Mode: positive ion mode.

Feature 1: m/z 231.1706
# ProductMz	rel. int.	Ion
72.0806	100	C4H10N+
86.0965	6	C5H12N+
132.1018	11	C6H14NO2+
157.1001	4
171.1159	4
185.0921	3
189.0885	3
213.1249	3
231.1712	3	C11H23N2O3+ precursor
Interpretation: Tentative composition C11H23N2O3+. This spectrum alone may not be enough to confirm it. tR 120 s.

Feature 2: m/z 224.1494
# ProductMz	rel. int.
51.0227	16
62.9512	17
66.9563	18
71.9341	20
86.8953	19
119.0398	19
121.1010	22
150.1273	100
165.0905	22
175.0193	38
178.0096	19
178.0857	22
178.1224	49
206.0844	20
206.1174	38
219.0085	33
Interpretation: Unassigned. tR 133 s.

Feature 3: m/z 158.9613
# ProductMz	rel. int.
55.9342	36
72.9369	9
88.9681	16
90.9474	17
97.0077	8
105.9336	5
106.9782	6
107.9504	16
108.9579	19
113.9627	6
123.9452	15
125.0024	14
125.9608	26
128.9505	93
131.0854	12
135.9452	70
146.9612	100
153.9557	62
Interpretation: Likely inorganic or metal-containing ion. tR 141 s.

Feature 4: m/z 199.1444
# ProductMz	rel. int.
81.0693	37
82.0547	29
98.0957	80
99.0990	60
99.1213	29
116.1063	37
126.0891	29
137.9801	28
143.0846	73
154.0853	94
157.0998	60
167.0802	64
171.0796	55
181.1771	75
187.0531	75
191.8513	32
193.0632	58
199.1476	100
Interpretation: Tentative composition C10H19N2O2+. This scan alone may not settle the call. tR 204 s.

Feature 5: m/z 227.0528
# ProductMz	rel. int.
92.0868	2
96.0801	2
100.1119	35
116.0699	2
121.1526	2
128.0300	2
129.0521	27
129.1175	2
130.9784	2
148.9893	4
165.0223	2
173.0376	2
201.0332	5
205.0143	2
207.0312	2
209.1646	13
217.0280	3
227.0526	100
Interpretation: Likely formula C8H12O6 ([M+Na]+, ion C8H12NaO6+). tR 99 s.

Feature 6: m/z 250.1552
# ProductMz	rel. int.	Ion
122.0600	3
160.0393	13
205.0971	89	C11H13N2O2+
250.1554	100	C13H20N3O2+ precursor
Interpretation: Tentative composition C13H20N3O2+. tR 161 s.

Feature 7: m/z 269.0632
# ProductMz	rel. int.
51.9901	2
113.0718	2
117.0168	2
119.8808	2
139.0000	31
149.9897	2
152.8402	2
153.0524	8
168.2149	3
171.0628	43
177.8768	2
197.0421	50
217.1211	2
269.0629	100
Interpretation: Formula candidates: C10H14NaO7+, score 0.60. If right, neutral C10H14O7, [M+Na]+. If C10H14NaO7+: peaks explained: 197.0421 C7H10NaO5+, 171.0628 C6H12NaO4+, 153.0524 C6H10NaO3+, 139.0000 C4H4NaO4+, 117.0168 C2H6NaO4+. tR 258 s.

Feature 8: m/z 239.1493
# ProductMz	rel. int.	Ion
87.9885	2
89.0595	81	C4H9O2+
92.0563	2
107.0695	7	C4H11O3+
108.1198	2
109.0270	2
122.1039	4
133.0861	29	C6H13O3+
154.9480	2
164.1056	6
174.0641	2
179.1050	2
179.1243	5
183.1121	6
211.1505	3
211.1797	10
221.1652	8
239.1476	100	C10H23O6+ precursor
Interpretation: Tentatively pentaethylene glycol, OCCOCCOCCOCCOCCO (C10H22O6, [M+H]+). This scan alone may not settle the call. tR 171 s.
Possible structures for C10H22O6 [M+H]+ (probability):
- 52% pentaethylene glycol, OCCOCCOCCOCCOCCO
- 48% not listed

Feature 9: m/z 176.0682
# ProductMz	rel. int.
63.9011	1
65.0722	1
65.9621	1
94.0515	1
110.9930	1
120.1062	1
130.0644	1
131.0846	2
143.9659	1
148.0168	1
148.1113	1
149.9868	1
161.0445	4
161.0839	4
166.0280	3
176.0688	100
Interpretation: Composition C8H11NNaO2+; not identified further. This ion alone may not settle the call. tR 186 s.

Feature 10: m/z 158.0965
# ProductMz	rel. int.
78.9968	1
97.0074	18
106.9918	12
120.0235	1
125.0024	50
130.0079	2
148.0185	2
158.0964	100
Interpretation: Tentative composition C11H12N+. This spectrum alone may not be enough to confirm it. tR 152 s.

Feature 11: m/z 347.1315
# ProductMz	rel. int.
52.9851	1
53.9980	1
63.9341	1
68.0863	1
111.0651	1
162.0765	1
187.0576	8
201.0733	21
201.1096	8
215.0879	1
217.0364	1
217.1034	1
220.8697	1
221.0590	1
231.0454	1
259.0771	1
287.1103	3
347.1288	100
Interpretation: Neutral losses: C2H4O2 to 287.1103, C6H10O4 to 201.0733. tR 234 s.

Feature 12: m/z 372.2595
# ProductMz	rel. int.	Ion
59.0487	3
87.0438	15	C4H7O2+
89.0595	100	C4H9O2+
103.0387	94	C4H7O3+
103.0750	10	C5H11O2+
107.0699	9	C4H11O3+
131.0695	8	C6H11O3+
133.0858	93	C6H13O3+
147.0650	16	C6H11O4+
147.1011	2
163.0963	5	C7H15O4+
177.1118	11	C8H17O4+
191.0901	3
198.1613	3
207.1210	3
239.1476	3
327.1982	4
329.1924	7
Interpretation: Likely formula C16H34O8 ([M+NH4]+, ion C16H38NO8+). tR 265 s.
Possible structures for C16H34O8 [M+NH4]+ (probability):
- 13% CCOCCOCCOCCOCCOCCOCCOCCO
- 87% not listed

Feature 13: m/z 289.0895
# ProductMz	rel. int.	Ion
88.8888	1
115.1312	1
119.0196	1
157.0835	2	C6H14NaO3+
161.0946	1
163.0280	2
164.9969	1
169.1334	1
191.0582	1
201.0739	1
203.0497	1
209.0689	1
228.2448	1
231.0838	18	C8H16NaO6+
243.0837	1
243.1367	1
280.7841	1
289.0892	100	C10H18NaO8+ precursor
Interpretation: Likely formula C10H18O8 ([M+Na]+, ion C10H18NaO8+). tR 173 s.

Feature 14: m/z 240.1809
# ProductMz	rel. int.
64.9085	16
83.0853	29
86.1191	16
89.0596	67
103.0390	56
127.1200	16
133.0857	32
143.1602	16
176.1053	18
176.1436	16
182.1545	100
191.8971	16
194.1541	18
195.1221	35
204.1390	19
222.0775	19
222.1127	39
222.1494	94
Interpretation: Tentative composition C10H26NO5+. This scan alone may not settle the call. tR 85 s.

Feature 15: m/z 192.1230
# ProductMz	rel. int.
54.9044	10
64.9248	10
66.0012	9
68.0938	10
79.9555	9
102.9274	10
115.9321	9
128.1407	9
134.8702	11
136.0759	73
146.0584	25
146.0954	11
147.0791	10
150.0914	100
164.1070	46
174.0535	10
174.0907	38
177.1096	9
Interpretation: Tentative composition C8H18NO4+. This scan alone may not settle the call. tR 294 s.

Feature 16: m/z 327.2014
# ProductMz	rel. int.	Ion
87.0438	3
89.0594	100	C4H9O2+
107.0700	7	C4H11O3+
133.0857	49	C6H13O3+
153.0697	3
177.1118	4
233.0358	7
251.0458	3
Interpretation: Tentatively heptaethylene glycol, OCCOCCOCCOCCOCCOCCOCCO (C14H30O8, [M+H]+). tR 271 s.
Possible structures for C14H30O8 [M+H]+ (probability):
- 57% heptaethylene glycol, OCCOCCOCCOCCOCCOCCOCCO
- 43% not listed

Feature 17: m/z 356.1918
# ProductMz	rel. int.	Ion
51.0647	4
59.0486	7	C3H7O+
87.0434	13	C4H7O2+
88.0109	4
89.0591	5	C4H9O2+
99.0437	6	C5H7O2+
103.0388	100	C4H7O3+
103.0753	17	C5H11O2+
107.1471	5
119.0694	5	C5H11O3+
147.0640	11
159.0644	5	C7H11O4+
163.0946	10
207.1216	5
220.8501	6
229.9759	4
270.9714	7
318.1523	5
Interpretation: Likely formula C14H26O9 ([M+NH4]+, ion C14H30NO9+). This scan alone may not settle the call. tR 239 s.

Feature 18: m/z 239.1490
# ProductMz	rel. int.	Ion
75.0341	2
89.0595	100	C4H9O2+
107.0696	10	C4H11O3+
133.0861	32	C6H13O3+
148.9899	4
151.0956	4	C6H15O4+
175.0755	2
175.1117	3
179.1065	6
192.8335	2
193.1230	2
193.1411	4
211.1091	2
221.0807	3
222.7775	2
239.1471	25	C10H23O6+ precursor
Interpretation: [M+H]+ of C10H22O6; a weak lead is pentaethylene glycol, OCCOCCOCCOCCOCCO or something close to it. This scan alone may not settle the call. tR 136 s.
Possible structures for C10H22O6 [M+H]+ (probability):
- 39% pentaethylene glycol, OCCOCCOCCOCCOCCO
- 61% not listed

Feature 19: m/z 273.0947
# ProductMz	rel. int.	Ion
169.0130	1
201.0732	40	C7H14NaO5+
215.0887	2	C8H16NaO5+
255.1201	8
255.1737	2
273.0942	100	C10H18NaO7+ precursor
Interpretation: Tentative composition C10H18NaO7+. tR 260 s.

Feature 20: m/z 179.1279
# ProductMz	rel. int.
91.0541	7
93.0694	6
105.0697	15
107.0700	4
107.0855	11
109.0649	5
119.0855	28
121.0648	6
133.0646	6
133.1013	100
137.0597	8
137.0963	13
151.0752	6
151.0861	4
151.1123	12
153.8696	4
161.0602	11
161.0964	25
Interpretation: Not annotated. tR 159 s.

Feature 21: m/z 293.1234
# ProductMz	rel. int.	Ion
89.0594	100	C4H9O2+
99.0073	5	C4H3O3+
107.0701	9	C4H11O3+
143.0339	22	C6H7O4+
149.0227	6	C8H5O3+
189.0550	4	C11H9O3+
253.1070	12
275.1742	6
Interpretation: Likely formula C12H20O8 ([M+H]+, ion C12H21O8+). tR 232 s.
Possible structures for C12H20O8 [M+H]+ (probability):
- 22% bis[2-(2-hydroxyethoxy)ethyl] (Z)-but-2-enedioate, O=C(C=CC(=O)OCCOCCO)OCCOCCO
- 78% not listed

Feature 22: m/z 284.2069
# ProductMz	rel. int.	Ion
65.8843	5
71.0989	5
74.0511	5
77.1037	6
87.9867	6
89.0594	100	C4H9O2+
103.0385	18	C4H7O3+
103.0751	6	C5H11O2+
107.0697	6	C4H11O3+
133.0857	86	C6H13O3+
151.0963	14	C6H15O4+
177.1124	6
194.2233	6
195.1230	9	C8H19O5+
237.9031	9
239.1480	46	C10H23O6+
248.1646	21
266.1752	33
Interpretation: Likely formula C12H26O6 ([M+NH4]+, ion C12H30NO6+). Class: Organooxygen compounds. tR 157 s.
Possible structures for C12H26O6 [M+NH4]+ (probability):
- 41% 3,6,9,12,15-Pentaoxaheptadecan-1-ol, CCOCCOCCOCCOCCOCCO
- 59% not listed

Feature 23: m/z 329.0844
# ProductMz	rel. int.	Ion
89.0592	1	C4H9O2+
103.0389	3	C4H7O3+
104.0425	1
129.0521	1	C4H10NaO3+
136.0757	2
152.0208	1
227.0528	3	C8H12NaO6+
231.0844	2	C8H16NaO6+
241.0314	4	C8H10NaO7+
271.0786	14	C10H16NaO7+
291.1779	1
327.1235	1
329.0844	100	C12H18NaO9+ precursor
Interpretation: Likely formula C12H18O9 ([M+Na]+, ion C12H18NaO9+). tR 240 s.

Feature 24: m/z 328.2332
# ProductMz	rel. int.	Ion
70.0649	14
87.0439	5	C4H7O2+
89.0595	100	C4H9O2+
103.0388	26	C4H7O3+
107.0700	8	C4H11O3+
133.0858	85	C6H13O3+
153.0704	7
177.1121	15	C8H17O4+
215.1389	21
229.1544	30
233.0357	14
234.0395	7
239.1489	6	C10H23O6+
251.0485	7
257.1176	6
283.1747	19	C12H27O7+
293.1394	6
311.1479	10
Interpretation: Likely formula C14H30O7 ([M+NH4]+, ion C14H34NO7+). Class: Organooxygen compounds. tR 222 s.
Possible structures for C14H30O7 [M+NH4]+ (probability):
- 48% CCOCCOCCOCCOCCOCCOCCO
- 3% CCC(O)COCCOCCOCCOCCOCCO
- 49% not listed

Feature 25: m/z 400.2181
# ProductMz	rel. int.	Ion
59.0490	3
87.0439	16	C4H7O2+
89.0595	11	C4H9O2+
99.0438	5	C5H7O2+
103.0388	100	C4H7O3+
103.0751	14	C5H11O2+
117.0540	2
121.0853	4
131.0701	8	C6H11O3+
133.0859	9	C6H13O3+
147.0651	18	C6H11O4+
147.1017	2
163.0962	7	C7H15O4+
182.1929	2
191.0912	6	C8H15O5+
207.1229	4
235.1166	5
361.8300	2
Interpretation: Tentative composition C16H34NO10+. tR 286 s.

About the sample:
Source given for the study: environmental samples
Acquired on: Q Exactive
Preparation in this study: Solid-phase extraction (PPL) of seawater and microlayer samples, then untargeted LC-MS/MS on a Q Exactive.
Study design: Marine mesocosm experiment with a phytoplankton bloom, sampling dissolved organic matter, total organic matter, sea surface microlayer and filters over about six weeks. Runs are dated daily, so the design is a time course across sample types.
Setting: seaspray mesocosm
Material: filter
Extract: solid-phase extraction (PPL)
Title: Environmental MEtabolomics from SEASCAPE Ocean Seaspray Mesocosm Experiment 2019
